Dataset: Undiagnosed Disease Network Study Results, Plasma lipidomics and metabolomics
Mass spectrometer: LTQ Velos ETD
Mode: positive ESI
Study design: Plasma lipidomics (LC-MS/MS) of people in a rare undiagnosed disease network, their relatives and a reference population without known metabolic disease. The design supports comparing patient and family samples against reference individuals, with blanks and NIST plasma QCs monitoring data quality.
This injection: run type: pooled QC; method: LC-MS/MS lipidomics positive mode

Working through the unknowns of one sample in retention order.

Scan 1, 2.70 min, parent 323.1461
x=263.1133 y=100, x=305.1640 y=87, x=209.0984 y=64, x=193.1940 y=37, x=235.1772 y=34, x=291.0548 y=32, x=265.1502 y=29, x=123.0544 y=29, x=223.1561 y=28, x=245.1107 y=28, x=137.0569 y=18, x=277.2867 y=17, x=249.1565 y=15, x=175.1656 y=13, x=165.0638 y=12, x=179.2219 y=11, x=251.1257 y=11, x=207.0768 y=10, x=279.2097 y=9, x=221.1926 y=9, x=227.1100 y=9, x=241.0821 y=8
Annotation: Tentative composition C15H24NaO6+. A better scan would help confirm this. Some main peaks are unassigned, so the spectrum may be mixed.

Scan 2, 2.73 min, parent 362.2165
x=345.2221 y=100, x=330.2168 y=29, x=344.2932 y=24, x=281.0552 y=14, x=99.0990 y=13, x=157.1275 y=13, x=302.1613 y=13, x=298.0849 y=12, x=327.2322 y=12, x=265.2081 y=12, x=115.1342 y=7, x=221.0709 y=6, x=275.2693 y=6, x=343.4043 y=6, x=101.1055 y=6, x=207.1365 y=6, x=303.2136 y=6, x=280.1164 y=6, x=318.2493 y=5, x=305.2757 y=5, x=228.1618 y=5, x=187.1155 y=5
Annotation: Tentative composition C17H32NO7+. A better scan would help confirm this.

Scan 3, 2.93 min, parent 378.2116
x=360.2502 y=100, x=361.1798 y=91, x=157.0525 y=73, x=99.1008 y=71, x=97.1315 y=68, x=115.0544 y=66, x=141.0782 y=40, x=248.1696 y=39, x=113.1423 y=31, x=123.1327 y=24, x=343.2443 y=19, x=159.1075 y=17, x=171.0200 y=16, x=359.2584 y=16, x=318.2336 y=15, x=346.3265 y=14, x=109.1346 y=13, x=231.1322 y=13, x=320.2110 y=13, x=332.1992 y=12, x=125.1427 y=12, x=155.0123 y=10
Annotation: Tentative composition C17H32NO8+. A better scan would help confirm this.

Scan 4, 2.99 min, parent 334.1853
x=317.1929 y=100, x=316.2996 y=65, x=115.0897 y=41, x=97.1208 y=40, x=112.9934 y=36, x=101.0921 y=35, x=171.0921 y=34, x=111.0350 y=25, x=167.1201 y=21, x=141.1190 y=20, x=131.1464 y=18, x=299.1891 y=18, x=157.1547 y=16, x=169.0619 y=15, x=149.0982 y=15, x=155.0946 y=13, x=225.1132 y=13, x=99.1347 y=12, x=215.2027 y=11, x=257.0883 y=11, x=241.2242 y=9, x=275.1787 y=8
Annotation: The ion is C15H28NO7+. A better scan would help confirm this. Some main peaks are unassigned, so the spectrum may be mixed.

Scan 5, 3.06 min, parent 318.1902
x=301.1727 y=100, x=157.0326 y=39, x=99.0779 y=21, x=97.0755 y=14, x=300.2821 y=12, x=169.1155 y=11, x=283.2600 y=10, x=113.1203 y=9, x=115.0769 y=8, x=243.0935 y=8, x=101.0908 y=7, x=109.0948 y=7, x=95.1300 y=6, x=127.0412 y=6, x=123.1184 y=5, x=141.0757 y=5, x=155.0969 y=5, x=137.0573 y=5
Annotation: The ion is C15H28NO6+. A better scan would help confirm this. Some main peaks are unassigned, so the spectrum may be mixed.

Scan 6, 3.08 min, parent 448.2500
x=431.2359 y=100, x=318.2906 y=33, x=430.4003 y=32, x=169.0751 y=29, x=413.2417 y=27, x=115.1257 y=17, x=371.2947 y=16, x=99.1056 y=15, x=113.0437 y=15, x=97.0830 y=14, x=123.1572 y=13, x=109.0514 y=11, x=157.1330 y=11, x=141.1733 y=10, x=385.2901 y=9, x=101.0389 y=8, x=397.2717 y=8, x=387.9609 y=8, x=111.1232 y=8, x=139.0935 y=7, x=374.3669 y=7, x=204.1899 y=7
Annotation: Small ions: 157.1330 C8H17N2O+, 101.0389 C8H5+.

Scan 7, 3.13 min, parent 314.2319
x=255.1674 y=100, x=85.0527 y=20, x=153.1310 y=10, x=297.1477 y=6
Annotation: Tentative composition C17H32NO4+. A better scan would help confirm this. Some main peaks are unassigned, so the spectrum may be mixed.

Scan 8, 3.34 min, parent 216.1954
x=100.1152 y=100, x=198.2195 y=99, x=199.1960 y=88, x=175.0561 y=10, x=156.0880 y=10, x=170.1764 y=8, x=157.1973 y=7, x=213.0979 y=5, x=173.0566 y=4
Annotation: Tentative composition C12H26NO2+. Some main peaks are unassigned, so the spectrum may be mixed.

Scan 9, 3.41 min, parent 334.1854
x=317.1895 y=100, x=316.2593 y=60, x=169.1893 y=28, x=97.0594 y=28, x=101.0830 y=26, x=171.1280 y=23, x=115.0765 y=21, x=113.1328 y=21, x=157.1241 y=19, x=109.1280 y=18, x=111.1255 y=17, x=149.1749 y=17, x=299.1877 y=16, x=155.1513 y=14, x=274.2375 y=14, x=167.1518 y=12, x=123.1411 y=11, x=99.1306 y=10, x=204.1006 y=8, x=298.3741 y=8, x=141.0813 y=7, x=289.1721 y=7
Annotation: The ion is C15H28NO7+. A better scan would help confirm this. Some main peaks are unassigned, so the spectrum may be mixed.

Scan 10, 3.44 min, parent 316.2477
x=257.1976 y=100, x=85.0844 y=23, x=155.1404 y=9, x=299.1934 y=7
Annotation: Tentative composition C17H34NO4+. A better scan would help confirm this.

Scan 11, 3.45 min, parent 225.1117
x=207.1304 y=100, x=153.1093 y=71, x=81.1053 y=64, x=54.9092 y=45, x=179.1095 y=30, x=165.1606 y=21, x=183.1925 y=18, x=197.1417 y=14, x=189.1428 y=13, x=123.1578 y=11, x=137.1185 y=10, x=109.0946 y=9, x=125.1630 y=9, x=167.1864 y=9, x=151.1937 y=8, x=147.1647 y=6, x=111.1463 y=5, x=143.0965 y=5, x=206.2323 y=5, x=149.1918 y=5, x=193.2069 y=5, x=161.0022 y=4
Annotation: The ion is C12H17O4+. A better scan would help confirm this. Some main peaks are unassigned, so the spectrum may be mixed.

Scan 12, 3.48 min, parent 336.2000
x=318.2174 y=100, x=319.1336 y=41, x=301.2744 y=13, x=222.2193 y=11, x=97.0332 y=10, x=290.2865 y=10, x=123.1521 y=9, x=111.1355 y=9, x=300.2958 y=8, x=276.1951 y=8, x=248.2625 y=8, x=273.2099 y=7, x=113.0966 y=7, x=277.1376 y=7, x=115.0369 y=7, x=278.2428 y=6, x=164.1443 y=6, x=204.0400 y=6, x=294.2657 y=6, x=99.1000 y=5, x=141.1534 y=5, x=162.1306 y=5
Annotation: Tentative composition C15H30NO7+. A better scan would help confirm this.

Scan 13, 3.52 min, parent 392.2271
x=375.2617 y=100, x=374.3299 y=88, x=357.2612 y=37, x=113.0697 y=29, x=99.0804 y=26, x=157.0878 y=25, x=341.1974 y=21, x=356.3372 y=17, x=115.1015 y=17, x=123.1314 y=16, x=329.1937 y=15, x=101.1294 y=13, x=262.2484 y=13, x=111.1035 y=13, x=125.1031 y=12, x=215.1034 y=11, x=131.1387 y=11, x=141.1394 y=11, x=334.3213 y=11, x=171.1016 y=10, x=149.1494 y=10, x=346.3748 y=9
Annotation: Small ions: 171.1016 C9H15O3+, 99.0804 C6H11O+.

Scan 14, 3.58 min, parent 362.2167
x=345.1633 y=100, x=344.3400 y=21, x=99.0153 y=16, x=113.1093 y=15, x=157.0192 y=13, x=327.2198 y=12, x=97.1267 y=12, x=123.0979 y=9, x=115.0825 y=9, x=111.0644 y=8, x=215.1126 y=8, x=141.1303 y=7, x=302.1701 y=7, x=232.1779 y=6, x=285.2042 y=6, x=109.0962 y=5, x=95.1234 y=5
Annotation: The ion is C17H32NO7+. A better scan would help confirm this. Some main peaks are unassigned, so the spectrum may be mixed.

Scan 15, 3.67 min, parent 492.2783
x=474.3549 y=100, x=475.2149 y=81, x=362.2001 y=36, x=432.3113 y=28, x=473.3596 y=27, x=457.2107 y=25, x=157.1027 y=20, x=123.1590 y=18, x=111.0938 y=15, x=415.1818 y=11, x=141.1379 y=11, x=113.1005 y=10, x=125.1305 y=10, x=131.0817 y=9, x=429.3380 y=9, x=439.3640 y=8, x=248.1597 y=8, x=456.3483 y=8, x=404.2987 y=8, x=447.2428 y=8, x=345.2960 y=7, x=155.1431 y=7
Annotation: The ion is C23H42NO10+. A better scan would help confirm this.

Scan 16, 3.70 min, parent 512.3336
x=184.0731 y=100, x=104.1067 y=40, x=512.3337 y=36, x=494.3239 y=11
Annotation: Tentatively the lipid LPC 16:0;O (C24H50NO8P, [M+H]+).

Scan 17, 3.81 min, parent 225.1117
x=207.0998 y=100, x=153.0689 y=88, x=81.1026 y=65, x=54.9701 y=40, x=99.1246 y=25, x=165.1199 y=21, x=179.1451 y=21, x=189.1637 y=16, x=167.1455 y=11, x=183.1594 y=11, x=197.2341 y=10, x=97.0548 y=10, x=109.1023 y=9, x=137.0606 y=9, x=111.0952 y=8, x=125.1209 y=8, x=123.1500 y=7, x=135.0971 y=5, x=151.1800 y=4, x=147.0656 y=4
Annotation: Tentative composition C12H17O4+. Some main peaks are unassigned, so the spectrum may be mixed.

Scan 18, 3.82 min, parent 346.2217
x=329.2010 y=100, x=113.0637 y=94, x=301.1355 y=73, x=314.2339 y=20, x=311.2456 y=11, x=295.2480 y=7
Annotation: The ion is C17H32NO6+. A better scan would help confirm this. Some main peaks are unassigned, so the spectrum may be mixed.

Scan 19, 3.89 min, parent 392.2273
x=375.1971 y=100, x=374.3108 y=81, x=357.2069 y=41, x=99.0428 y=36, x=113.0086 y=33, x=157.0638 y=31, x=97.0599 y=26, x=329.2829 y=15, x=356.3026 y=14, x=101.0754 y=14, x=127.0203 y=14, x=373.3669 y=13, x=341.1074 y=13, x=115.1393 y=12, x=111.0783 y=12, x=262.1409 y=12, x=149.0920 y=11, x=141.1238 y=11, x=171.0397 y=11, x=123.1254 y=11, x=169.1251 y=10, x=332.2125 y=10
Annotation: Tentative composition C18H34NO8+. A better scan would help confirm this.

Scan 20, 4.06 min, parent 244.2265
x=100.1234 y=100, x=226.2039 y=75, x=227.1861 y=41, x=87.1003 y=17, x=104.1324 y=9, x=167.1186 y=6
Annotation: Tentative composition C14H30NO2+.

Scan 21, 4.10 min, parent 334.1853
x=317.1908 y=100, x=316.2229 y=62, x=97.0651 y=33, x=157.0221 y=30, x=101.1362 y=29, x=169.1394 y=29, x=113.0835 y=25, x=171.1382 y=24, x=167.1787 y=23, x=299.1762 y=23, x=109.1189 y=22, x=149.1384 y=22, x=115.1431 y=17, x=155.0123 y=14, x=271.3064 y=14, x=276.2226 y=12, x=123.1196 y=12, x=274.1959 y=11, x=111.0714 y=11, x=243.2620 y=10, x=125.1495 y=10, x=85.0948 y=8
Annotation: The ion is C15H28NO7+. A better scan would help confirm this.

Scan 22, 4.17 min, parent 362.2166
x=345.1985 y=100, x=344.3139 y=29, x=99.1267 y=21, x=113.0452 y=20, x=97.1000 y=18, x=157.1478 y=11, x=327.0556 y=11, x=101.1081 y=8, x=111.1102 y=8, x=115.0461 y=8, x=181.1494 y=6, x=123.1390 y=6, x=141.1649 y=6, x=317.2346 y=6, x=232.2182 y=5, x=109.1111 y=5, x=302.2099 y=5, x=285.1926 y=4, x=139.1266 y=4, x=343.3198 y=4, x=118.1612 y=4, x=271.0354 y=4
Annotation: The ion is C17H32NO7+. A better scan would help confirm this. Some main peaks are unassigned, so the spectrum may be mixed.
